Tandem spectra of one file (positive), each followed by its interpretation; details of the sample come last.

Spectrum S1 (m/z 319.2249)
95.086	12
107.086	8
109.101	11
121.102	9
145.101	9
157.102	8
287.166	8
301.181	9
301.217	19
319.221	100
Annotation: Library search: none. No formula scored well. By mass alone: 121.102 C9H13+, 109.101 C8H13+, 107.086 C8H11+, 95.086 C7H11+. Eluted at 10.3 min.

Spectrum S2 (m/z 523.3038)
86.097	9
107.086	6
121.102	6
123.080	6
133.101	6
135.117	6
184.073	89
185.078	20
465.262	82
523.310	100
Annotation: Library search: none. No formula scored well. By mass alone: 135.117 C10H15+, 133.101 C10H13+, 121.102 C9H13+, 107.086 C8H11+, 86.097 C5H12N+. Eluted at 10.3 min.

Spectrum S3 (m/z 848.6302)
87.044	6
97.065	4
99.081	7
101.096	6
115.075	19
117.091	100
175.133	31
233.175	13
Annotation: [M+NH4]+ of C42H86O15, probably CC(O)COC(C)COC(C)COC(C)COC(C)COC(C)COC(C)COC(C)COC(C)COC(C)COC(C)COC(C)COC(C)COC(C)CO. Estimated probability 0.78. Eluted at 10.3 min.
Ranked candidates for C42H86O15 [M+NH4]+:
CC(O)COC(C)COC(C)COC(C)COC(C)COC(C)COC(C)COC(C)COC(C)COC(C)COC(C)COC(C)COC(C)COC(C)CO (0.78)
none of these (0.22)

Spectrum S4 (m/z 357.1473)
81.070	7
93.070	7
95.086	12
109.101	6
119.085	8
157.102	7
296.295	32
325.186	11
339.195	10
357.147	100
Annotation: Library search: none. No formula scored well. By mass alone: 157.102 C12H13+, 119.085 C9H11+, 95.086 C7H11+, 93.070 C7H9+, 81.070 C6H9+. Eluted at 10.4 min.

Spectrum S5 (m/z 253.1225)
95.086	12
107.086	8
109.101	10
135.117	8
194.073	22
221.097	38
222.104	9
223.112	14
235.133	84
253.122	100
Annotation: C17H17O2+; most likely C17H16O2 as [M+H]+. No structure assigned. A better scan would help confirm this. Estimated probability 0.91. Eluted at 10.4 min.

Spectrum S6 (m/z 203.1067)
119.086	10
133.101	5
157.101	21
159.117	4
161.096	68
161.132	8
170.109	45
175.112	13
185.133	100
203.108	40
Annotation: Fragments: 175.112 C12H15O+, 161.096 C11H13O+, 157.101 C12H13+. The ion is C13H15O2+. Eluted at 10.4 min.

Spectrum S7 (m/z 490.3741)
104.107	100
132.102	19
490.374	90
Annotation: Likely LDGCC 16:0, CCCCCCCCCCCCCCCC(=O)OCC(O)COC(OCC[N+](C)(C)C)C(=O)[O-] or a close isomer (C26H51NO7, [M+H]+). Estimated probability 0.84. Eluted at 10.4 min.
Ranked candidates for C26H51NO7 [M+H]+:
LDGCC 16:0, CCCCCCCCCCCCCCCC(=O)OCC(O)COC(OCC[N+](C)(C)C)C(=O)[O-] (0.84)
none of these (0.16)

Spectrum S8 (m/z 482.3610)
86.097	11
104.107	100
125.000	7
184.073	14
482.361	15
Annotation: Assigned ions: 184.073 C5H15NO4P+, 125.000 C2H6O4P+, 104.107 C5H14NO+, 86.097 C5H12N+. Likely the lipid LPC O-16:0 (C24H52NO6P, [M+H]+). Estimated probability 0.84. Eluted at 10.4 min.

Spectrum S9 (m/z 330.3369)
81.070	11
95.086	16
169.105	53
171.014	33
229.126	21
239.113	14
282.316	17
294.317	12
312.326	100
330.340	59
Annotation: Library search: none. No formula scored well. Mass differences fit H2O to 312.326, 2 H2O to 294.317. By mass alone: 95.086 C7H11+, 81.070 C6H9+. Eluted at 10.5 min.

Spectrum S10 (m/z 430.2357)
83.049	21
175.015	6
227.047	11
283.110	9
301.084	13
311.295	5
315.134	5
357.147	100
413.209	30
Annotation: Tentative composition C21H37NO6P+. Estimated probability 0.55. Eluted at 10.5 min.

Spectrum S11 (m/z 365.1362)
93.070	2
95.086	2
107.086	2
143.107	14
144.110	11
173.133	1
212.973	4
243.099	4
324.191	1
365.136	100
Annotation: C20H22NaO5+; most likely C20H22O5 as [M+Na]+. No structure assigned. Estimated probability 0.87. Eluted at 10.5 min.

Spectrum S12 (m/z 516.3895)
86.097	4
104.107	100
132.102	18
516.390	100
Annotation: Fragments: 132.102 C6H14NO2+, 104.107 C5H14NO+, 86.097 C5H12N+. [M+H]+ of C28H53NO7; a weak lead is LDGCC 18:1, CCCCCCCCC=CCCCCCCCC(=O)OCC(O)COC(OCC[N+](C)(C)C)C(=O)[O-] or something close to it. Estimated probability 0.62. Eluted at 10.5 min.
Ranked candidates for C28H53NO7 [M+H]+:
LDGCC 18:1, CCCCCCCCC=CCCCCCCCC(=O)OCC(O)COC(OCC[N+](C)(C)C)C(=O)[O-] (0.62)
none of these (0.38)

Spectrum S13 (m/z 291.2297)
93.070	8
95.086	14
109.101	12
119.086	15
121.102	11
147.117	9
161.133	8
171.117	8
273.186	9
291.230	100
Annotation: C17H32NaO2+; most likely C17H32O2 as [M+Na]+. No structure assigned. Another ion of the same compound would help confirm this. Estimated probability 0.77. Eluted at 10.6 min.

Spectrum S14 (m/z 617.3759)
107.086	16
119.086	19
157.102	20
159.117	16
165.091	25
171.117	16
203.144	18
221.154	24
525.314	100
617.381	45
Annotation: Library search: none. Tentative formulas, best first: C29H53N4O10+, score 0.21; C39H54O4P+, score 0.19. By mass alone: 165.091 C10H13O2+, 159.117 C12H15+, 157.102 C12H13+, 119.086 C9H11+, 107.086 C8H11+. Eluted at 10.6 min.

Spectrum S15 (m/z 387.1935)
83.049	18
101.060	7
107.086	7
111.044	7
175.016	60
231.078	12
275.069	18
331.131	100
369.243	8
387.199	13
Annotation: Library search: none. Tentative formulas, best first: C19H32O6P+, score 0.39; C24H28NaO3+, score 0.09. Mass differences fit C4H8 to 331.131. By mass alone: 111.044 C6H7O2+, 107.086 C8H11+, 101.060 C5H9O2+, 83.049 C5H7O+. Eluted at 10.6 min.

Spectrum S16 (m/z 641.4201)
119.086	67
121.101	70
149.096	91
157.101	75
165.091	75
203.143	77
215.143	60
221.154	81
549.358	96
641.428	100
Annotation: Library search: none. Tentative formulas, best first: C42H57O5+, score 0.81. If right, neutral C42H56O5, [M+H]+. By mass alone: 165.091 C10H13O2+, 157.101 C12H13+, 149.096 C10H13O+, 121.101 C9H13+, 119.086 C9H11+. Eluted at 10.6 min.

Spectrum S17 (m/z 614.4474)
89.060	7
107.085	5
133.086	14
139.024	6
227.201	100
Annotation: Fragments: 227.201 C14H27O2+, 133.086 C6H13O3+. Likely CCCCCCCCCCCC(=O)OCCOCCOCCOCCOCCOCCOCCOCCOCCO or a close isomer (C30H60O11, [M+NH4]+). Estimated probability 0.72. Eluted at 10.6 min.
Ranked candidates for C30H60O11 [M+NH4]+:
CCCCCCCCCCCC(=O)OCCOCCOCCOCCOCCOCCOCCOCCOCCO (0.72)
none of these (0.28)

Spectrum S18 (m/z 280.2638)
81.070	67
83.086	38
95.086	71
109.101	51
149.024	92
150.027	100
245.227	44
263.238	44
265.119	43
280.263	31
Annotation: Peaks explained: 109.101 C8H13+, 95.086 C7H11+, 81.070 C6H9+. The ion is C18H34NO+. Estimated probability 0.97. Eluted at 10.6 min.

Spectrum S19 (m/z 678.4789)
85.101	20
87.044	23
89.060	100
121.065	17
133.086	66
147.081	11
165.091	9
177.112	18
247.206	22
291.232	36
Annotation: Peaks explained: 291.232 C19H31O2+, 133.086 C6H13O3+, 89.060 C4H9O2+. [M+NH4]+ of C35H64O11; a weak lead is CCCCCCCCCc1ccc(OCCOCCOCCOCCOCCOCCOCCOCCOCCOCCO)cc1 or something close to it. Estimated probability 0.52. Eluted at 10.7 min.
Ranked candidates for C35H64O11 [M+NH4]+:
CCCCCCCCCc1ccc(OCCOCCOCCOCCOCCOCCOCCOCCOCCOCCO)cc1 (0.18)
CCCCCCC(C)(C)c1ccc(OCCOCCOCCOCCOCCOCCOCCOCCOCCOCCO)cc1 (0.14)
CC(C)CC(C)CC(C)c1ccc(OCCOCCOCCOCCOCCOCCOCCOCCOCCOCCO)cc1 (0.06)
none of these (0.62)

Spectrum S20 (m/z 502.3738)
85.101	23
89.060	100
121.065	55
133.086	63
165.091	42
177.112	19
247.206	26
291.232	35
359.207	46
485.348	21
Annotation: [M+NH4]+ of C27H48O7; a weak lead is CCCCCCCCCc1ccc(OCCOCCOCCOCCOCCOCCO)cc1 or something close to it. Estimated probability 0.51. Eluted at 10.7 min.
Ranked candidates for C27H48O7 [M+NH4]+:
CCCCCCC(C)(C)c1ccc(OCCOCCOCCOCCOCCOCCO)cc1 (0.21)
CCCCCCCCCc1ccc(OCCOCCOCCOCCOCCOCCO)cc1 (0.14)
none of these (0.65)

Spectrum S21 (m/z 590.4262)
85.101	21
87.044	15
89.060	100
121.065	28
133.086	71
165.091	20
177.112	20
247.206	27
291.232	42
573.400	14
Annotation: Fragment formulas: 291.232 C19H31O2+, 247.206 C17H27O+, 165.091 C10H13O2+, 121.065 C8H9O+, 87.044 C4H7O2+, 85.101 C6H13+. [M+NH4]+ of C31H56O9; a weak lead is CCCCCCCCCc1ccc(OCCOCCOCCOCCOCCOCCOCCOCCO)cc1 or something close to it. Estimated probability 0.52. Eluted at 10.7 min.
Ranked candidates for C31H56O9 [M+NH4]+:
CCCCCCCCCc1ccc(OCCOCCOCCOCCOCCOCCOCCOCCO)cc1 (0.30)
CCCCCCC(C)(C)c1ccc(OCCOCCOCCOCCOCCOCCOCCOCCO)cc1 (0.20)
none of these (0.50)

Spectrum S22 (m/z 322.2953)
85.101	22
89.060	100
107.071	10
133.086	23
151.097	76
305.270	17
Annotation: [M+NH4]+ of C17H36O4; a weak lead is 2-[2-(2-undecoxyethoxy)ethoxy]ethanol, CCCCCCCCCCCOCCOCCOCCO or something close to it. Likely class: Organooxygen compounds. Estimated probability 0.69. Eluted at 10.7 min.
Ranked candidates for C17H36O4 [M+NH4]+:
2-[2-(2-undecoxyethoxy)ethoxy]ethanol, CCCCCCCCCCCOCCOCCOCCO (0.69)
2-[2-[2-(9-methyldecoxy)ethoxy]ethoxy]ethanol, CC(C)CCCCCCCCOCCOCCOCCO (0.07)
none of these (0.24)

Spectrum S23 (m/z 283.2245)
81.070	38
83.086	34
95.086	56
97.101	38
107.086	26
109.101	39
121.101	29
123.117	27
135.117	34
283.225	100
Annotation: C15H32NaO3+; most likely C15H32O3 as [M+Na]+. No structure assigned. Another ion of the same compound would help confirm this. Estimated probability 0.89. Eluted at 10.7 min.

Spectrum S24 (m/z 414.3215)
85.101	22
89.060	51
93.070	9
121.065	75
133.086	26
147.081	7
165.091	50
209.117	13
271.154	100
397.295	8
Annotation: Fragments: 271.154 C14H23O5+, 121.065 C8H9O+. C23H44NO5+; most likely C23H40O5 as [M+NH4]+. No structure assigned. Estimated probability 1.00. Eluted at 10.7 min.
Ranked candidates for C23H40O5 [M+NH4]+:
CCCCCCC(C)(C)c1ccc(OCCOCCOCCOCCO)cc1 (0.30)
none of these (0.70)

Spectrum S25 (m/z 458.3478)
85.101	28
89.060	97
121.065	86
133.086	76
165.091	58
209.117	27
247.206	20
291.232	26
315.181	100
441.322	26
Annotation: Fragment formulas: 315.181 C16H27O6+, 165.091 C10H13O2+, 121.065 C8H9O+, 85.101 C6H13+. [M+NH4]+ of C25H44O6; a weak lead is CCCCCCCCCc1ccc(OCCOCCOCCOCCOCCO)cc1 or something close to it. Likely class: Benzene and substituted derivatives. Estimated probability 0.51. Eluted at 10.7 min.
Ranked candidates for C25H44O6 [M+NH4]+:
CCCCCCC(C)(C)c1ccc(OCCOCCOCCOCCOCCO)cc1 (0.28)
CCCCCCCCCc1ccc(OCCOCCOCCOCCOCCO)cc1 (0.14)
none of these (0.58)

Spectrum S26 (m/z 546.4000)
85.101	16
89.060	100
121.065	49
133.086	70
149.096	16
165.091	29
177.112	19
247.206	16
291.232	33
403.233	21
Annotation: [M+NH4]+ of C29H52O8; a weak lead is CCCCCCCCCc1ccc(OCCOCCOCCOCCOCCOCCOCCO)cc1 or something close to it. Estimated probability 0.52. Eluted at 10.8 min.
Ranked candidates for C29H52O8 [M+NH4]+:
CCCCCCCCCc1ccc(OCCOCCOCCOCCOCCOCCOCCO)cc1 (0.22)
CCCCCCC(C)(C)c1ccc(OCCOCCOCCOCCOCCOCCOCCO)cc1 (0.18)
none of these (0.60)

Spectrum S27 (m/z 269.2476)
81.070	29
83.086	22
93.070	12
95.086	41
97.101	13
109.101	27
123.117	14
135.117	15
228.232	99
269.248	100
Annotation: The ion is C17H33O2+. Estimated probability 1.00. Eluted at 10.8 min.

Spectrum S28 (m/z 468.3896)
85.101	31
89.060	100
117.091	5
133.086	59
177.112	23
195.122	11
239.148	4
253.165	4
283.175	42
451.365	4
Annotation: C24H54NO7+; most likely C24H50O7 as [M+NH4]+. No structure assigned. Estimated probability 0.82. Eluted at 10.8 min.
Ranked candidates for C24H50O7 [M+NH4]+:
Hexaethylene glycol monododecyl ether, CCCCCCCCCCCCOCCOCCOCCOCCOCCOCCO (0.38)
CCCCCCCCCCC(C)OCCOCCOCCOCCOCCOCCO (in silico) (0.05)
none of these (0.57)

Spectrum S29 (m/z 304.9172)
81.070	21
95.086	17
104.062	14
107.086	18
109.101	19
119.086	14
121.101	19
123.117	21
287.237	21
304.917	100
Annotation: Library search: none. No formula scored well. By mass alone: 95.086 C7H11+, 81.070 C6H9+. Eluted at 10.9 min.

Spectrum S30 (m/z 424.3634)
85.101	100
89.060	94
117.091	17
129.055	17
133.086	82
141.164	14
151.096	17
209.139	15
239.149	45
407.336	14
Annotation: Assigned ions: 239.149 C10H23O6+, 85.101 C6H13+. Likely Laureth-5, CCCCCCCCCCCCOCCOCCOCCOCCOCCO or a close isomer (C22H46O6, [M+NH4]+). Estimated probability 0.77. Eluted at 10.9 min.
Ranked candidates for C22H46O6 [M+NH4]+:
Laureth-5, CCCCCCCCCCCCOCCOCCOCCOCCOCCO (0.77)
none of these (0.23)

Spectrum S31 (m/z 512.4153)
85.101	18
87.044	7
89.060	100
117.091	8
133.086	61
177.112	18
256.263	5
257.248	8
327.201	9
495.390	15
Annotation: Likely Dodecylheptaglycol, CCCCCCCCCCCCOCCOCCOCCOCCOCCOCCOCCO or a close isomer (C26H54O8, [M+NH4]+). Likely class: Organooxygen compounds. Estimated probability 0.70. Eluted at 10.9 min.
Ranked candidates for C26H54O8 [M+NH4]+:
Dodecylheptaglycol, CCCCCCCCCCCCOCCOCCOCCOCCOCCOCCOCCO (0.70)
none of these (0.30)

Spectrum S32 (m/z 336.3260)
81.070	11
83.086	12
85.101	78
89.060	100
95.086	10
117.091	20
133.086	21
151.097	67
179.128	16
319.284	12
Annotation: Tentative composition C22H42NO+. A better scan would help confirm this. Much of the strong signal is not assigned to this ion. Eluted at 10.9 min.

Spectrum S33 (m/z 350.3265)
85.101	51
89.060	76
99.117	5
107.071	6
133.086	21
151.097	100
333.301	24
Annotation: Fragment formulas: 333.301 C19H41O4+, 151.097 C6H15O4+, 85.101 C6H13+. [M+NH4]+ of C19H40O4; a weak lead is 2-[2-(2-tridecoxyethoxy)ethoxy]ethanol, CCCCCCCCCCCCCOCCOCCOCCO or something close to it. Estimated probability 0.58. Eluted at 10.9 min.
Ranked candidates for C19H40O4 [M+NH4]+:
2-[2-(2-tridecoxyethoxy)ethoxy]ethanol, CCCCCCCCCCCCCOCCOCCOCCO (0.58)
none of these (0.42)

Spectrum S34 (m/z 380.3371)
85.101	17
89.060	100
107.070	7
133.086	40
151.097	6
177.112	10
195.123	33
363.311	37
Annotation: Likely 3,6,9,12-Tetraoxatetracosan-1-ol, CCCCCCCCCCCCOCCOCCOCCOCCO or a close isomer (C20H42O5, [M+NH4]+). Estimated probability 0.83. Eluted at 10.9 min.
Ranked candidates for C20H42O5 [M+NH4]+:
3,6,9,12-Tetraoxatetracosan-1-ol, CCCCCCCCCCCCOCCOCCOCCOCCO (0.83)
2-[2-[2-[2-(3-methylundecoxy)ethoxy]ethoxy]ethoxy]ethanol, CCCCCCCCC(C)CCOCCOCCOCCOCCO (0.06)
none of these (0.11)

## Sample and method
Source given for the study: environmental samples
Instrument: Q Exactive
This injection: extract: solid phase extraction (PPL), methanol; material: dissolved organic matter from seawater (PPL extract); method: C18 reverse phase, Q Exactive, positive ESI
Title: Lab ETNP 2017 and 2018
